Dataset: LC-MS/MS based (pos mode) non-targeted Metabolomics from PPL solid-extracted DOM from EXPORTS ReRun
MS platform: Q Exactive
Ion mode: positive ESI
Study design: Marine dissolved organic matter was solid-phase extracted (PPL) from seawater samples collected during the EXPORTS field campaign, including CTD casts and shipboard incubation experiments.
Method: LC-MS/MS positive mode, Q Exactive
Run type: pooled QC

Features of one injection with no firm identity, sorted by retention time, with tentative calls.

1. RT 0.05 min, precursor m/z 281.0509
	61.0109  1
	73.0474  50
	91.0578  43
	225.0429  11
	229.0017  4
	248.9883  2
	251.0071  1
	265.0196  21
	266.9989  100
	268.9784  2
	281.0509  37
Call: Reads as siloxane background ion.

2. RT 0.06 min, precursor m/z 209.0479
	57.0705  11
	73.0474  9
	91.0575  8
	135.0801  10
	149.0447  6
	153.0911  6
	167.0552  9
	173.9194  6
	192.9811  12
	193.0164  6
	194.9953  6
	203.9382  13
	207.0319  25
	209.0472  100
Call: Reads as siloxane background ion.

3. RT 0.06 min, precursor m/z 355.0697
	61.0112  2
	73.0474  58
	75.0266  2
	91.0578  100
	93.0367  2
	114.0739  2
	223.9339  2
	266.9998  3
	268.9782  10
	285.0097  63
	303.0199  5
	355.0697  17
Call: Reads as siloxane background ion.

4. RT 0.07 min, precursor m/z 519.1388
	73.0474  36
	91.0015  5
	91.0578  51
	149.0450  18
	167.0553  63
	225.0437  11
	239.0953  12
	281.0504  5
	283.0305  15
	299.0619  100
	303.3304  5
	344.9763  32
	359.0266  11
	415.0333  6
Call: Reads as siloxane background ion.

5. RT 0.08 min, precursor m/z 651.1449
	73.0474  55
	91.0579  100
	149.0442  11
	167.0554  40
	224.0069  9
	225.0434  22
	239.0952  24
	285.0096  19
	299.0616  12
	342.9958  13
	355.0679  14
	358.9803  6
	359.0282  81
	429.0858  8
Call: Reads as siloxane background ion.

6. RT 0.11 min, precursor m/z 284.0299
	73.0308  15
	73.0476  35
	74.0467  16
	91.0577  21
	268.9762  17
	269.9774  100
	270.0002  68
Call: Reads as inorganic or metal-containing ion. A better scan would help confirm this.

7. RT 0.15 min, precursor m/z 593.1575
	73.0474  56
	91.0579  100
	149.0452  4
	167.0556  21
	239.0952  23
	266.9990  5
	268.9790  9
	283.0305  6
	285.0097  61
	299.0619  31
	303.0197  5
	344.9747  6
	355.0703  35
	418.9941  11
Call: Reads as siloxane background ion.

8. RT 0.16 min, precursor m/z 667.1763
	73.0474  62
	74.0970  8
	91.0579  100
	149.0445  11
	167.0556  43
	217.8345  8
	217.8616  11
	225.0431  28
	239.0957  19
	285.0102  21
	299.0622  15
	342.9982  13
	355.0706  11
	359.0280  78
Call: Reads as siloxane background ion.

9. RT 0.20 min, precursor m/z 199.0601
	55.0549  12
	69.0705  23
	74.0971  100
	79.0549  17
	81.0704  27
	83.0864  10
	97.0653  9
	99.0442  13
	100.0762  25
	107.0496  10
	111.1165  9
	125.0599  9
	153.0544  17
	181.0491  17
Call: Ion formula C9H11O5+; adduct and structure open.

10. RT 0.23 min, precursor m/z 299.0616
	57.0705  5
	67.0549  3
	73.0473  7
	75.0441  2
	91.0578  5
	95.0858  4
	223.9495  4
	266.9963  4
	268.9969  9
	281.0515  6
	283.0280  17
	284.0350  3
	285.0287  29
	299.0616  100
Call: Reads as metal adduct ion.

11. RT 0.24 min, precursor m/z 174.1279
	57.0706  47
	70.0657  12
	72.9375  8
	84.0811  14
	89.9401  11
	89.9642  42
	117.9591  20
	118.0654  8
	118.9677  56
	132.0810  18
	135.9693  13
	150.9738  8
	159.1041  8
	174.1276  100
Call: Likely formula C12H15N ([M+H]+, ion C12H16N+).

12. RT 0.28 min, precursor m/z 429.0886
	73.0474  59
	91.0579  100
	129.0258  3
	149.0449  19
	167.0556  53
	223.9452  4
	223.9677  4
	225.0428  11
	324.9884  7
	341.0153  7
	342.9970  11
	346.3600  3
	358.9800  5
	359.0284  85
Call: Reads as siloxane background ion.

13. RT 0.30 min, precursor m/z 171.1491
	55.0549  14 C4H7+
	72.0450  81 C3H6NO+ (C6H13N lost)
	83.0862  25 C6H11+ (C3H8N2O lost)
	88.9528  12
	89.0715  100 C3H9N2O+ (C6H10 lost)
	97.0652  13 C6H9O+ (C3H10N2 lost)
	111.0441  25
	125.0598  32
	141.9704  14
	146.9741  13
	147.9776  16
	148.9772  15
	153.0549  18
	171.1493  87 C9H19N2O+ precursor
Call: Likely formula C9H18N2O ([M+H]+, ion C9H19N2O+).

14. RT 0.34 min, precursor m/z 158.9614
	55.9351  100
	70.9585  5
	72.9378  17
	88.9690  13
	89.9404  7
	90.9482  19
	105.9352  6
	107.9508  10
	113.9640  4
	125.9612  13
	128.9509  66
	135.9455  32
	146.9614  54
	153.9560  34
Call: Reads as inorganic or metal-containing ion.

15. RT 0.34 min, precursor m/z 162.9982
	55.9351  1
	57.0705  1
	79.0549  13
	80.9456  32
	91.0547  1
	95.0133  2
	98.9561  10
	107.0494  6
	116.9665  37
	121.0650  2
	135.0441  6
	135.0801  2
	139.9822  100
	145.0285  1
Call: Reads as inorganic or metal-containing ion.

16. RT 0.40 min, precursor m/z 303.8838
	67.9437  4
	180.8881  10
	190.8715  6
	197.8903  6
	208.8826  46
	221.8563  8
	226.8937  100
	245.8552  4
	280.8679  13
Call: Reads as inorganic or metal-containing ion.

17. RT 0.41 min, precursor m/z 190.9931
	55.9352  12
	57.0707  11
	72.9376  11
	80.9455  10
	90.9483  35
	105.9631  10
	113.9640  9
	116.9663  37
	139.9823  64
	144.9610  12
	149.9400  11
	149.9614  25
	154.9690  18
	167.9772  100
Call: Reads as inorganic or metal-containing ion.

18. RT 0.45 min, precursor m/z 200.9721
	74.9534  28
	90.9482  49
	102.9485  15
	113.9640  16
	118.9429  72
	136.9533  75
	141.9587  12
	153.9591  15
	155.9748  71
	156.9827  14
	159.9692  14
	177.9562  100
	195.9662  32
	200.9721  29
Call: Reads as inorganic or metal-containing ion.

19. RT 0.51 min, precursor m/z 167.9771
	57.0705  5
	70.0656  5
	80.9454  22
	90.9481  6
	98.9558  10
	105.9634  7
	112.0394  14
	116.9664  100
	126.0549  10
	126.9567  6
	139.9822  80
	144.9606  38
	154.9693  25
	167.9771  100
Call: Reads as inorganic or metal-containing ion.

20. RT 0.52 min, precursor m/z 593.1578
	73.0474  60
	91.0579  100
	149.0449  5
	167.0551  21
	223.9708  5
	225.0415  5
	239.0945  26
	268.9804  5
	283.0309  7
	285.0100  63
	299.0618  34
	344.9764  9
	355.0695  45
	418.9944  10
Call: Reads as siloxane background ion.

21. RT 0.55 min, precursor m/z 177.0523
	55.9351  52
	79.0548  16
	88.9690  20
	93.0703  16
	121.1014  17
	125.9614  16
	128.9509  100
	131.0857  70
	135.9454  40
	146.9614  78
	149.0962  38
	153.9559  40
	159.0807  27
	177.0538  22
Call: Ion formula C8H10NaO3+; adduct and structure open. Another ion of the same compound would help confirm this. Some main peaks are unassigned, so the spectrum may be mixed.

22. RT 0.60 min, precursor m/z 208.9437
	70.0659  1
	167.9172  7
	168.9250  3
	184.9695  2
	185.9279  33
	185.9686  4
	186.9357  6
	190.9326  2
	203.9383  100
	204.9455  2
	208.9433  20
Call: Reads as inorganic or metal-containing ion.

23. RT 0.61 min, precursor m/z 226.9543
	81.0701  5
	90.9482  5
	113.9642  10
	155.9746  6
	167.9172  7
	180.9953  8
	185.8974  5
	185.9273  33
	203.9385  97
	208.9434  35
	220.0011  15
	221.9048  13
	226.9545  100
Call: Reads as inorganic or metal-containing ion.

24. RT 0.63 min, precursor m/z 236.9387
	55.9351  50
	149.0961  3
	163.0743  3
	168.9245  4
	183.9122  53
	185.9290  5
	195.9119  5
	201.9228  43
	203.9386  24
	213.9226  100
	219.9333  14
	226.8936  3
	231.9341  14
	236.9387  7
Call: Reads as inorganic or metal-containing ion.

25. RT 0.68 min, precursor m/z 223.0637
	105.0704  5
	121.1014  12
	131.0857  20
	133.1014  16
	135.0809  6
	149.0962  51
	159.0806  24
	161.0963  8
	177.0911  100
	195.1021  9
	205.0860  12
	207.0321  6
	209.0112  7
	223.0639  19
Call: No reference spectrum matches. No formula scored well.

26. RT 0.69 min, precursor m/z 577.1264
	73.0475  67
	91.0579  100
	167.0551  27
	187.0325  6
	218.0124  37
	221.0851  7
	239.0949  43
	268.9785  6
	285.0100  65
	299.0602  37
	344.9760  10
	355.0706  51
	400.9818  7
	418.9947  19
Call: Reads as siloxane background ion.

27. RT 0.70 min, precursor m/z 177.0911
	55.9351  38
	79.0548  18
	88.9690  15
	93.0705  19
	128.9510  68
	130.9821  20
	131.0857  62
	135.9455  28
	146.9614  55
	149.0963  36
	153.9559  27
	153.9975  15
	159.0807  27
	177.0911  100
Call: Tentative composition C11H13O2+.

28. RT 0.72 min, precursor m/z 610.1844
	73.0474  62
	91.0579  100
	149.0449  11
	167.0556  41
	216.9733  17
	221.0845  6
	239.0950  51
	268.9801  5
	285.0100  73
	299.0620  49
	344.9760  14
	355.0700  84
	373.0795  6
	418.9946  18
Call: Reads as siloxane background ion.

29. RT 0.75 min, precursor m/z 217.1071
	55.0549  14 C4H7+
	83.0497  25 C5H7O+
	87.0443  4
	89.0601  12 C4H9O2+
	98.0603  5
	101.0601  18 C5H9O2+
	111.0444  67 C6H7O2+
	127.0755  7 C7H11O2+ (C3H6O3 lost)
	128.9510  5
	129.0547  13 C6H9O3+ (C4H8O2 lost)
	155.0703  100 C8H11O3+ (C2H6O2 lost)
	173.0809  66 C8H13O4+ (C2H4O lost)
	199.0965  4 C10H15O4+ (H2O lost)
	217.1068  42 C10H17O5+ precursor
Call: Tentatively Lactone G (AA-DEG), O=C1CCCCC(=O)OCCOCCO1 or a related isomer (C10H16O5, [M+H]+).
Possible structures for C10H16O5 [M+H]+ (probability): 31% Lactone G (AA-DEG), O=C1CCCCC(=O)OCCOCCO1; 69% not listed
